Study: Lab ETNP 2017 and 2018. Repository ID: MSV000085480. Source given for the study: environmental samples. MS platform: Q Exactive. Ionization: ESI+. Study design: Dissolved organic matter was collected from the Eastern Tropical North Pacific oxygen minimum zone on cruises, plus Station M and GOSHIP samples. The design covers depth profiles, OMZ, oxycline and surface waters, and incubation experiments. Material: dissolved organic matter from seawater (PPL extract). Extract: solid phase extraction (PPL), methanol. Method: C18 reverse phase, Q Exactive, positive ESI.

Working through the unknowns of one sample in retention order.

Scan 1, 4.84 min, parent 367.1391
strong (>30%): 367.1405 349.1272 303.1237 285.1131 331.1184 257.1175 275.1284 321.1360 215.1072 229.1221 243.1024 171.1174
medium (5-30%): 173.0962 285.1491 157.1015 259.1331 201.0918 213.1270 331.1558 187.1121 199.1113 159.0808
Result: Ion C18H23O8+, likely [M+H]+ of C18H22O8; structure open. Estimated probability 0.87.
Annotated peaks: 367.1405 C18H23O8+ precursor | 331.1184 C18H19O6+ | 303.1237 C17H19O5+ | 285.1131 C17H17O4+ | 275.1284 C16H19O4+ | 259.1331 C16H19O3+ | 257.1175 C16H17O3+ | 243.1024 C15H15O3+ | 229.1221 C15H17O2+ | 215.1072 C14H15O2+ | 213.1270 C15H17O+ | 201.0918 C13H13O2+ | 199.1113 C14H15O+ | 187.1121 C13H15O+ | 173.0962 C12H13O+ | 171.1174 C13H15+ | 159.0808 C11H11O+ | 157.1015 C12H13+

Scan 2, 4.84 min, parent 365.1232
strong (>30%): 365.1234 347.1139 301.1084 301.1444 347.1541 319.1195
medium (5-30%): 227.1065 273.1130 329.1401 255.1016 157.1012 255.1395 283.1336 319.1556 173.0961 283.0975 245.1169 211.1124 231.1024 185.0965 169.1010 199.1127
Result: Tentative composition C18H21O8+. Estimated probability 0.85.
Annotated peaks: 365.1234 C18H21O8+ precursor | 347.1139 C18H19O7+ | 283.0975 C17H15O4+ | 273.1130 C16H17O4+ | 255.1016 C16H15O3+ | 245.1169 C15H17O3+ | 231.1024 C14H15O3+ | 227.1065 C15H15O2+ | 211.1124 C15H15O+ | 199.1127 C14H15O+ | 185.0965 C13H13O+ | 173.0961 C12H13O+ | 169.1010 C13H13+ | 157.1012 C12H13+

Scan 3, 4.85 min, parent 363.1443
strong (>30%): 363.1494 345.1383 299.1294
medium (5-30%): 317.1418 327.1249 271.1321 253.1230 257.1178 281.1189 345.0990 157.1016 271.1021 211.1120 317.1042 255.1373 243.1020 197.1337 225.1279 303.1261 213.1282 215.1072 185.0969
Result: Ion C19H23O7+, likely [M+H]+ of C19H22O7; structure open.

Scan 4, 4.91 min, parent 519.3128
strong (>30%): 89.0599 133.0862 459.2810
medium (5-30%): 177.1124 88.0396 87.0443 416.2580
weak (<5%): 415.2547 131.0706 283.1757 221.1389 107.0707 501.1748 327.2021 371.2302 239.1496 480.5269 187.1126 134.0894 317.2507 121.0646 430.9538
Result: Ion C21H47N2O12+, likely [M+NH4]+ of C21H43NO12; structure open. Estimated probability 0.80.
Annotated peaks: 459.2810 C20H43O11+ | 415.2547 C18H39O10+ | 177.1124 C8H17O4+ | 133.0862 C6H13O3+ | 89.0599 C4H9O2+ | 88.0396 C3H6NO2+ | 87.0443 C4H7O2+
Ranked candidates for C21H43NO12 [M+NH4]+: NC(=O)OCCOCCOCCOCCOCCOCCOCCOCCOCCOCCO (in silico): 0.22 | other: 0.78

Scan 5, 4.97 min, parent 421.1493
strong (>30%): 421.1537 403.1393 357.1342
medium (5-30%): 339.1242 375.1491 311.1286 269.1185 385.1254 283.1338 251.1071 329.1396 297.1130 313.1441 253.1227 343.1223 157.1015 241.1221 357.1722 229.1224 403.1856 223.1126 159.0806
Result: Mass differences fit H2O to 403.1393, CH2O2 + H2O to 357.1342. Fragments with one fitting formula: 157.1015 C12H13+.

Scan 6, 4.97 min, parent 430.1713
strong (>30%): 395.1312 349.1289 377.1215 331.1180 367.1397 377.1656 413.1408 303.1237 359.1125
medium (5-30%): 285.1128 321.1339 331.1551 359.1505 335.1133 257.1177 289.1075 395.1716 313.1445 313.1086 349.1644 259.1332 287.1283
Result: Ion C19H28NO10+, likely [M+NH4]+ of C19H24O10; structure open. Estimated probability 0.97.
Annotated peaks: 367.1397 C18H23O8+ | 359.1125 C19H19O7+ | 349.1289 C18H21O7+ | 335.1133 C17H19O7+ | 331.1180 C18H19O6+ | 321.1339 C17H21O6+ | 303.1237 C17H19O5+ | 289.1075 C16H17O5+ | 287.1283 C17H19O4+ | 285.1128 C17H17O4+ | 259.1332 C16H19O3+ | 257.1177 C16H17O3+

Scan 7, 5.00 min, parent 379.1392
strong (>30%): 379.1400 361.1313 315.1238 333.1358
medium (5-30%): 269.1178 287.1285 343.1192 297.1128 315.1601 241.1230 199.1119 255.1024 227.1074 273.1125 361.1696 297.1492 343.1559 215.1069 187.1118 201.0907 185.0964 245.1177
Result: Composition C19H23O8+; not identified further. Estimated probability 0.98.
Annotated peaks: 379.1400 C19H23O8+ precursor | 315.1238 C18H19O5+ | 297.1128 C18H17O4+ | 287.1285 C17H19O4+ | 273.1125 C16H17O4+ | 269.1178 C17H17O3+ | 255.1024 C16H15O3+ | 245.1177 C15H17O3+ | 241.1230 C16H17O2+ | 227.1074 C15H15O2+ | 215.1069 C14H15O2+ | 201.0907 C13H13O2+ | 199.1119 C14H15O+ | 187.1118 C13H15O+ | 185.0964 C13H13O+

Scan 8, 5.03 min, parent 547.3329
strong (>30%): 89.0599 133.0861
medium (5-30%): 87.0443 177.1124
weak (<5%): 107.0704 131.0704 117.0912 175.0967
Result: Likely dodecaethylene glycol, OCCOCCOCCOCCOCCOCCOCCOCCOCCOCCOCCOCCO (C24H50O13, [M+H]+). Estimated probability 0.84.
Annotated peaks: 177.1124 C8H17O4+ (piece *CCOCCOCCOCCO) | 133.0861 C6H13O3+ (piece *CCOCCOCCO) | 89.0599 C4H9O2+ (piece *CCOCCO) | 87.0443 C4H7O2+
Ranked candidates for C24H50O13 [M+H]+: dodecaethylene glycol, OCCOCCOCCOCCOCCOCCOCCOCCOCCOCCOCCOCCO: 0.84 | other: 0.16

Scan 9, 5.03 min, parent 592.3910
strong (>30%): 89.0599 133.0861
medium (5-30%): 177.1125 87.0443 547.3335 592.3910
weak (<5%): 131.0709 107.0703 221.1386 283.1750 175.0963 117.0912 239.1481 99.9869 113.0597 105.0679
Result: Ion C26H58NO13+, likely [M+NH4]+ of C26H54O13; structure open. Likely class: Organooxygen compounds. Estimated probability 0.77.
Annotated peaks: 592.3910 C26H58NO13+ precursor | 547.3335 C24H51O13+ | 177.1125 C8H17O4+ | 133.0861 C6H13O3+ | 89.0599 C4H9O2+ | 87.0443 C4H7O2+
Ranked candidates for C26H54O13 [M+NH4]+: CCOCCOCCOCCOCCOCCOCCOCCOCCOCCOCCOCCOCCO: 0.43 | OCCOCCOCCOCCOCCOCCCCOCCOCCOCCOCCOCCOCCO: 0.05 | other: 0.52

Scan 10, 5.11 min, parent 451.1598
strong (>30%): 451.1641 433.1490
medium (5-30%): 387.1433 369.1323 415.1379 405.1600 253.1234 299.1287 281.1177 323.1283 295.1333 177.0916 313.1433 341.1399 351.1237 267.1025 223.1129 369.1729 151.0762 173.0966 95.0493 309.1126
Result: Ion C22H27O10+, likely [M+H]+ of C22H26O10; structure open. Estimated probability 0.74.
Annotated peaks: 451.1641 C22H27O10+ precursor | 433.1490 C22H25O9+ | 415.1379 C22H23O8+ | 387.1433 C21H23O7+ | 351.1237 C21H19O5+ | 323.1283 C20H19O4+ | 313.1433 C19H21O4+ | 309.1126 C19H17O4+ | 299.1287 C18H19O4+ | 295.1333 C19H19O3+ | 281.1177 C18H17O3+ | 267.1025 C17H15O3+ | 253.1234 C17H17O2+ | 223.1129 C16H15O+ | 177.0916 C11H13O2+ | 173.0966 C12H13O+ | 151.0762 C9H11O2+ | 95.0493 C6H7O+

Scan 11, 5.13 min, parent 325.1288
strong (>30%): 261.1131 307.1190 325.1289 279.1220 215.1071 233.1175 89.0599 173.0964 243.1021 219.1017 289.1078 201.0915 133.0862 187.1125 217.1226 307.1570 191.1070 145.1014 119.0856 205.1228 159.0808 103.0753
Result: Ion C16H21O7+, likely [M+H]+ of C16H20O7; structure open. Estimated probability 0.84.
Annotated peaks: 325.1289 C16H21O7+ precursor | 289.1078 C16H17O5+ | 279.1220 C15H19O5+ | 261.1131 C15H17O4+ | 243.1021 C15H15O3+ | 233.1175 C14H17O3+ | 219.1017 C13H15O3+ | 217.1226 C14H17O2+ | 215.1071 C14H15O2+ | 205.1228 C13H17O2+ | 201.0915 C13H13O2+ | 191.1070 C12H15O2+ | 187.1125 C13H15O+ | 173.0964 C12H13O+ | 159.0808 C11H11O+ | 145.1014 C11H13+ | 133.0862 C6H13O3+ | 119.0856 C9H11+ | 103.0753 C5H11O2+ | 89.0599 C4H9O2+

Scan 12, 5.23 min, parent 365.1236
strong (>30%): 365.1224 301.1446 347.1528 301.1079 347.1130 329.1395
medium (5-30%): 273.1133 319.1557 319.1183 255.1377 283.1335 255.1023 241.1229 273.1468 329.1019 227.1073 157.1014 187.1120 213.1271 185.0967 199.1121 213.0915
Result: Tentative composition C18H21O8+. Estimated probability 0.85.
Annotated peaks: 365.1224 C18H21O8+ precursor | 347.1130 C18H19O7+ | 329.1019 C18H17O6+ | 319.1183 C17H19O6+ | 301.1079 C17H17O5+ | 273.1133 C16H17O4+ | 255.1023 C16H15O3+ | 241.1229 C16H17O2+ | 227.1073 C15H15O2+ | 213.1271 C15H17O+ | 213.0915 C14H13O2+ | 199.1121 C14H15O+ | 187.1120 C13H15O+ | 185.0967 C13H13O+ | 157.1014 C12H13+

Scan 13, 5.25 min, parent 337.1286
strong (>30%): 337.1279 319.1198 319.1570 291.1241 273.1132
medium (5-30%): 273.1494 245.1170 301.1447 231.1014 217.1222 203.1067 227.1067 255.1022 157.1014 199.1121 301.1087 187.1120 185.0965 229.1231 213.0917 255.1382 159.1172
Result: Composition C17H21O7+; not identified further. Estimated probability 0.99.
Annotated peaks: 337.1279 C17H21O7+ precursor | 273.1132 C16H17O4+ | 255.1022 C16H15O3+ | 245.1170 C15H17O3+ | 231.1014 C14H15O3+ | 229.1231 C15H17O2+ | 227.1067 C15H15O2+ | 217.1222 C14H17O2+ | 213.0917 C14H13O2+ | 203.1067 C13H15O2+ | 199.1121 C14H15O+ | 187.1120 C13H15O+ | 185.0965 C13H13O+ | 159.1172 C12H15+ | 157.1014 C12H13+

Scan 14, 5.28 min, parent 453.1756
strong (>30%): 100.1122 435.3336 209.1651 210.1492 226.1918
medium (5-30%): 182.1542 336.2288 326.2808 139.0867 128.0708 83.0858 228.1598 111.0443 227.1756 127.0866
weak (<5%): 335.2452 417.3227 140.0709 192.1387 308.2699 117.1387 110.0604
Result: Composition C22H29O10+; not identified further. A better scan would help confirm this. Some main peaks are unassigned, so the spectrum may be mixed.

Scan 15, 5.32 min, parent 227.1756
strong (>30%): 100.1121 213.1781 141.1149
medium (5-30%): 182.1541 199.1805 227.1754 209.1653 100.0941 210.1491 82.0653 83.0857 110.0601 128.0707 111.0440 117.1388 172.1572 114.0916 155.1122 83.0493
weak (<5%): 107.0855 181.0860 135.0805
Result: Tentatively 1,8-diazacyclotetradecane-2,7-dione, O=C1CCCCC(=O)NCCCCCCN1 (C12H22N2O2, [M+H]+). Estimated probability 0.56.
Annotated peaks: 227.1754 C12H23N2O2+ precursor | 210.1491 C12H20NO2+ | 209.1653 C12H21N2O+ | 199.1805 C11H23N2O+ | 182.1541 C11H20NO+ | 128.0707 C6H10NO2+ | 117.1388 C6H17N2+ | 114.0916 C6H12NO+ | 111.0440 C6H7O2+ | 110.0601 C6H8NO+ | 107.0855 C8H11+ | 100.1121 C6H14N+ | 83.0857 C6H11+ | 83.0493 C5H7O+ | 82.0653 C5H8N+
Ranked candidates for C12H22N2O2 [M+H]+: 1,8-diazacyclotetradecane-2,7-dione, O=C1CCCCC(=O)NCCCCCCN1: 0.56 | other: 0.44
